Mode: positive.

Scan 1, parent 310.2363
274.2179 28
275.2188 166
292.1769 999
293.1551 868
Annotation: Ion formula C18H32NO3+; adduct and structure open. A better scan would help confirm this. Some main peaks are unassigned, so the spectrum may be mixed. Retention time: 422 s.

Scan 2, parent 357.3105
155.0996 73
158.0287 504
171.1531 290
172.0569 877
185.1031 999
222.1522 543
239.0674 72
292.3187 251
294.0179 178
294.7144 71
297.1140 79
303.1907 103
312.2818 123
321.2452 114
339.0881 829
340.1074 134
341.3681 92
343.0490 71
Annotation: Best ion formula, uncertain: C20H41N2O3+. A better scan would help confirm this. Some main peaks are unassigned, so the spectrum may be mixed. Retention time: 409 s.

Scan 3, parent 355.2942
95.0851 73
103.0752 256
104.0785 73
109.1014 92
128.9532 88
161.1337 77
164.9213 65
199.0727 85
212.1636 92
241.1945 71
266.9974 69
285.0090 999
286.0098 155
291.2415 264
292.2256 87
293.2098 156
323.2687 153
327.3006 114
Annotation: Likely siloxane background ion. Retention time: 490 s.

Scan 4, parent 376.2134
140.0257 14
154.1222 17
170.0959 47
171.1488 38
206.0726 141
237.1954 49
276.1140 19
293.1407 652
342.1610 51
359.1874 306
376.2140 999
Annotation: Likely formula C21H30ClN3O ([M+H]+, ion C21H31ClN3O+). Retention time: 419 s.
Assigned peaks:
  170.0959: C12H12N+
  171.1488: C9H19N2O+
  206.0726: C12H13ClN+
  237.1954: C14H25N2O+
  293.1407: C16H22ClN2O+
  359.1874: C21H28ClN2O+
  376.2140: C21H31ClN3O+ (precursor)

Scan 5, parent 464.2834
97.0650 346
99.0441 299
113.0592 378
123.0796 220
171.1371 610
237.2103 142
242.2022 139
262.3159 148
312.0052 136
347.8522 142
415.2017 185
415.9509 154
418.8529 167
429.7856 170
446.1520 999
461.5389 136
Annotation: Low-mass fragments fit 99.0441 C5H7O2+, 97.0650 C6H9O+. No confident formula. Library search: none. Retention time: 432 s.

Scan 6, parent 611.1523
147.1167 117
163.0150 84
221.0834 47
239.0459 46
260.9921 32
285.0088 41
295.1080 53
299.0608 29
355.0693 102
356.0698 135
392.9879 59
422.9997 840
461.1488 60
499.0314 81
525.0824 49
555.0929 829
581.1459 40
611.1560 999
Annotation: Losses from the precursor: C4H8 to 555.0929. Low-mass fragments fit 147.1167 C11H15+. No confident formula. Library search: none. Retention time: 491 s.

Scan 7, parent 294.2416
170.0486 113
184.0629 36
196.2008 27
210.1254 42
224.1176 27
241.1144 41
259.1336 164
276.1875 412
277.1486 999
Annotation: Ion formula C18H32NO2+; adduct and structure open. A better scan would help confirm this. Some main peaks are unassigned, so the spectrum may be mixed. Retention time: 427 s.

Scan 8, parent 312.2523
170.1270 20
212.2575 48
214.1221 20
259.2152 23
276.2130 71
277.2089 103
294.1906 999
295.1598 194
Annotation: Best ion formula, uncertain: C18H34NO3+. This ion alone may not settle the call. Some main peaks are unassigned, so the spectrum may be mixed. Retention time: 462 s.

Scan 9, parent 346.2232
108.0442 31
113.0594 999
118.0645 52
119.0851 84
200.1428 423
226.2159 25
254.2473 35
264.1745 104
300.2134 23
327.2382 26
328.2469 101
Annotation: Low-mass fragments fit 119.0851 C9H11+, 118.0645 C8H8N+, 113.0594 C6H9O2+. No confident formula. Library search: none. Retention time: 441 s.

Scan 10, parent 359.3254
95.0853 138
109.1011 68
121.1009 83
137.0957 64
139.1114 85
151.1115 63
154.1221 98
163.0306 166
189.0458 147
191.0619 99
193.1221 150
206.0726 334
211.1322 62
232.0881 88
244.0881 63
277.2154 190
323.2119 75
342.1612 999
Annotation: Low-mass fragments fit 151.1115 C10H15O+, 139.1114 C9H15O+, 121.1009 C9H13+, 109.1011 C8H13+, 95.0853 C7H11+. No confident formula. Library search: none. Retention time: 407 s.

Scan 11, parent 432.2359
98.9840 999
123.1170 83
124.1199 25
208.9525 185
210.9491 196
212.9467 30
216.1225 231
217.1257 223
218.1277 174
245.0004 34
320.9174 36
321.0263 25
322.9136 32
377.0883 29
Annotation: Best ion formula, uncertain: C24H34NO6+. A better scan would help confirm this. Some main peaks are unassigned, so the spectrum may be mixed. Retention time: 489 s.

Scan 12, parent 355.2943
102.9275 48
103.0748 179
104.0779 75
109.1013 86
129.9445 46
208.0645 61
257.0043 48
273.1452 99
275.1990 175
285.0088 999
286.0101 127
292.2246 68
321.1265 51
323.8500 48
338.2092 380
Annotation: Likely siloxane background ion. Retention time: 423 s.

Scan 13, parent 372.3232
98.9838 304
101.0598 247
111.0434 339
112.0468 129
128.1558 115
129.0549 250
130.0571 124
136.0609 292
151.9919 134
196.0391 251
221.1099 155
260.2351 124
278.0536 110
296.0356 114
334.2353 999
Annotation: Low-mass fragments fit 129.0549 C6H9O3+, 101.0598 C5H9O2+. No confident formula. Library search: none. Retention time: 438 s.

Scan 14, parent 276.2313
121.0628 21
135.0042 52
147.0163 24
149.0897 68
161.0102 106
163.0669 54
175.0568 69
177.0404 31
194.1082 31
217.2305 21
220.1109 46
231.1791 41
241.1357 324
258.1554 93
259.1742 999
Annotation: Ion formula C18H30NO+; adduct and structure open. A better scan would help confirm this. Some main peaks are unassigned, so the spectrum may be mixed. Retention time: 511 s.

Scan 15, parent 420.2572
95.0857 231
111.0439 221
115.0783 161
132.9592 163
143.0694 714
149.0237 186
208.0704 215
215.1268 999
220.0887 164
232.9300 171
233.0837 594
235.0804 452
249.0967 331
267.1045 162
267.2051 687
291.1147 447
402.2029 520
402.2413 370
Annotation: Low-mass fragments fit 111.0439 C6H7O2+, 95.0857 C7H11+. No confident formula. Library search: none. Retention time: 415 s.

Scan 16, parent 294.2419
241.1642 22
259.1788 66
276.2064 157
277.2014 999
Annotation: Ion formula C18H32NO2+; adduct and structure open. A better scan would help confirm this. Retention time: 495 s.

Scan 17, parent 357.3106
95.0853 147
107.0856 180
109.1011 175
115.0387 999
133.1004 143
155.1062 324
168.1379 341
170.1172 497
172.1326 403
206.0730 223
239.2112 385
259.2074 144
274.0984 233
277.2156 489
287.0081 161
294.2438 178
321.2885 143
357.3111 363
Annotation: Low-mass fragments fit 170.1172 C9H16NO2+, 168.1379 C10H18NO+, 133.1004 C10H13+, 115.0387 C5H7O3+, 109.1011 C8H13+, 107.0856 C8H11+, 95.0853 C7H11+. Formula candidates: C20H41N2O3+ 0.10. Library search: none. Retention time: 469 s.

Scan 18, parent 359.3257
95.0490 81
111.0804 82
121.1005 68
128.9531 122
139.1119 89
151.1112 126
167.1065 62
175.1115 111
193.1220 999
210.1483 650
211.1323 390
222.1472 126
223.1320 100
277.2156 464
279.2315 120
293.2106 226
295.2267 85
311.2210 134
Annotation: Low-mass fragments fit 139.1119 C9H15O+, 121.1005 C9H13+, 111.0804 C7H11O+, 95.0490 C6H7O+. No confident formula. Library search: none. Retention time: 471 s.

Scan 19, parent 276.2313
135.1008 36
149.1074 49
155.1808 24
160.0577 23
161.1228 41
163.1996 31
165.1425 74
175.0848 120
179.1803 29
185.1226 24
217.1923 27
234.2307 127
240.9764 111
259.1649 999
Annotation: Ion formula C18H30NO+; adduct and structure open. A better scan would help confirm this. Some main peaks are unassigned, so the spectrum may be mixed. Retention time: 449 s.

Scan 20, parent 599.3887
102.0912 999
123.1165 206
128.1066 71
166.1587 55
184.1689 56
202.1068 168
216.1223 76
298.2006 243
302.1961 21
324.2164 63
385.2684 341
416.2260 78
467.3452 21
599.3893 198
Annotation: Low-mass fragments fit 166.1587 C11H20N+, 123.1165 C9H15+, 102.0912 C5H12NO+. Formula candidates: C31H55N2O9+ 0.24. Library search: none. Retention time: 498 s.

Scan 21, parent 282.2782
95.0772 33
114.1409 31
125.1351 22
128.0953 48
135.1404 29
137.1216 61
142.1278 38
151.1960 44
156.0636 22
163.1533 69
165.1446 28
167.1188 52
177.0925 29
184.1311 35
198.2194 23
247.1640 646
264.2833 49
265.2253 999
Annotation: Best ion formula, uncertain: C18H36NO+. Some main peaks are unassigned, so the spectrum may be mixed. Retention time: 445 s.

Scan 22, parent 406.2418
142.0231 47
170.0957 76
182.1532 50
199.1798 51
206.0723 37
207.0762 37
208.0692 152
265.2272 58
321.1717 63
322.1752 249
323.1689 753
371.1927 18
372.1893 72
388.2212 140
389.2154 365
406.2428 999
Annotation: Losses from the precursor: NH3 to 389.2154. Low-mass fragments fit 170.0957 C12H12N+. No confident formula. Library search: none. Retention time: 452 s.

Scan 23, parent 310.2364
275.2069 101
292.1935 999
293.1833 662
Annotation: Ion formula C18H32NO3+; adduct and structure open. A better scan would help confirm this. Some main peaks are unassigned, so the spectrum may be mixed. Retention time: 487 s.

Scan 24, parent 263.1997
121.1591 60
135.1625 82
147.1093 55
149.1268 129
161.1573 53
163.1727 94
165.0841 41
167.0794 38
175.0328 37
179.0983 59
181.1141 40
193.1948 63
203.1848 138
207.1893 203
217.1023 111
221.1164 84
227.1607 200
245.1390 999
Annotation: Ion formula C17H27O2+; adduct and structure open. A better scan would help confirm this. Some main peaks are unassigned, so the spectrum may be mixed. Retention time: 506 s.

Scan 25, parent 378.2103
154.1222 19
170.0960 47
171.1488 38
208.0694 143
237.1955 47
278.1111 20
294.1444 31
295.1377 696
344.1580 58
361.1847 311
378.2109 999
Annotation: Best ion formula, uncertain: C21H31ClN3O+. What was isolated is the M+2 isotope of that ion. Retention time: 419 s.

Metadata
Sample origin: Mus musculus
Instrument: LTQ Orbitrap Velos
Sample: method: LC-MS/MS lipidomics, positive mode, C18 150 mm; extract: MPLEx chloroform/methanol, lipid phase; strain: C57BL/6J; time: 2 days; treatment: wild-type West Nile virus; material: brain cortex
Project: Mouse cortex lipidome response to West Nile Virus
Keywords: omics, lipidomics, WNV
MassIVE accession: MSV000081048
